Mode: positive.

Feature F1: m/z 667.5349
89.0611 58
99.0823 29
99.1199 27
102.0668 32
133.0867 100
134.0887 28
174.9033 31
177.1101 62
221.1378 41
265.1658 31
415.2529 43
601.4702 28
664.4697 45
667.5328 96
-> Best ion formula, uncertain: C36H75O10+. Some main peaks are unassigned, so the spectrum may be mixed. Retention time: 530 s.

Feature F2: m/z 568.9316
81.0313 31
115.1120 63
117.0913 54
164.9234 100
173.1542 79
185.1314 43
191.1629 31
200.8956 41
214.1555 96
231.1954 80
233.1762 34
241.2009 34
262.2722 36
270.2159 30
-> No formula scored well. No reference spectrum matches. Retention time: 540 s.

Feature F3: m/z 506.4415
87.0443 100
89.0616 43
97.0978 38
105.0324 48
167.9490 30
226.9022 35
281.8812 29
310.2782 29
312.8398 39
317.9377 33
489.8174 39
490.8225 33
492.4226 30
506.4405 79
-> Fragments with one fitting formula: 87.0443 C4H7O2+. No formula scored well. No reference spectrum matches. Retention time: 561 s.

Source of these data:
Source: Homo sapiens
Acquired on: maXis
Method: C18 positive ESI, maXis Q-TOF
Treatment: personal products resumed
Clinical group: healthy
Material: skin swab, Face
Time: week 8.5
Study: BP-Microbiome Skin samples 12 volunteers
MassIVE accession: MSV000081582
